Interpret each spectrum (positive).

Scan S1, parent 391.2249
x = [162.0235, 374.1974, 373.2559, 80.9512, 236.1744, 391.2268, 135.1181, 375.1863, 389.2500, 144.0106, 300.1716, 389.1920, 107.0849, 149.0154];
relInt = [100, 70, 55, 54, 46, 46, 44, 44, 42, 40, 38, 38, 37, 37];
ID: Neutral losses: NH3 to 374.1974. Low-mass fragments fit 135.1181 C10H15+. No confident formula. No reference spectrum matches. tR 4.6 min.

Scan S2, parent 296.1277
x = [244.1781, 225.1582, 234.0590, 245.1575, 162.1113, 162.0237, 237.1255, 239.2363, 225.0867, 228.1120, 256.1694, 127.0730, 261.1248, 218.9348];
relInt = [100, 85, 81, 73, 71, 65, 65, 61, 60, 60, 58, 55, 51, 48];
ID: Composition C13H23NNaO3S+; not identified further. Another ion of the same compound would help confirm this. Some main peaks are unassigned, so the spectrum may be mixed. tR 3.5 min.

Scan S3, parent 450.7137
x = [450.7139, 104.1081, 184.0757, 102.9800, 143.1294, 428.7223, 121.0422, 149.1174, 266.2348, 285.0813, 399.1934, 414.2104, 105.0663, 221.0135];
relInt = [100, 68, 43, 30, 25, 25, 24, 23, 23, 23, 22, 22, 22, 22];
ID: Low-mass fragments fit 149.1174 C7H17O3+, 104.1081 C5H14NO+. No confident formula. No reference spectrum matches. tR 3.5 min.

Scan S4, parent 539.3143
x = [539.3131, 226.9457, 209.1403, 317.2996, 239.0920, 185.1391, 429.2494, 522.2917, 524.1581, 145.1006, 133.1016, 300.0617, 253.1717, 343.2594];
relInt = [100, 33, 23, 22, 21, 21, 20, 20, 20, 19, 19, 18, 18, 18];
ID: Low-mass fragments fit 133.1016 C10H13+. No confident formula. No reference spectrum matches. tR 5.3 min.

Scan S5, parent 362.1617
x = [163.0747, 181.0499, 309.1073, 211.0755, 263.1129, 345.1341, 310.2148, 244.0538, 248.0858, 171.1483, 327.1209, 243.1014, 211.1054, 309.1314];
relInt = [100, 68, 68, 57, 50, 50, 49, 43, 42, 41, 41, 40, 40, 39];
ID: Best ion formula, uncertain: C19H24NO6+. Some main peaks are unassigned, so the spectrum may be mixed. tR 2.8 min.

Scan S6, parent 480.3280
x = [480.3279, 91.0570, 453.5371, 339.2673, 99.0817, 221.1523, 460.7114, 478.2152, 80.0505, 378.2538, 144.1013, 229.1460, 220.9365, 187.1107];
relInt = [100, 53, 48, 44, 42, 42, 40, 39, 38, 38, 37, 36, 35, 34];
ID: Low-mass fragments fit 99.0817 C6H11O+, 80.0505 C5H6N+. No confident formula. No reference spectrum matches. tR 4.9 min.

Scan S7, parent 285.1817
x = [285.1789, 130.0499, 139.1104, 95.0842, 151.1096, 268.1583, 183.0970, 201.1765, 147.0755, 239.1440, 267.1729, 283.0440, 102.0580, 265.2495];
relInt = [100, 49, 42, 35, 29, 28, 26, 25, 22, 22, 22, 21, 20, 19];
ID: Ion C14H25N2O4+, likely [M+H]+ of C14H24N2O4; structure open. tR 3.8 min.

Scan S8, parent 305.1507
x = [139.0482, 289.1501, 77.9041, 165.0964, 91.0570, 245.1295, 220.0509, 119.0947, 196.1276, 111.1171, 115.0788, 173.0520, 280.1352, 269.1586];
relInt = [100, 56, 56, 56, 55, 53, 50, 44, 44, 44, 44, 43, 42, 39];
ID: Neutral losses: C2H4O2 to 245.1295. Low-mass fragments fit 111.1171 C8H15+. No confident formula. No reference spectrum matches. tR 3.4 min.

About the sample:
Species: Homo sapiens
Instrument: maXis
Clinical group: healthy
Treatment: personal products resumed
Material: skin swab, Armpit
Time: week 9
Method: C18 positive ESI, maXis Q-TOF
Project: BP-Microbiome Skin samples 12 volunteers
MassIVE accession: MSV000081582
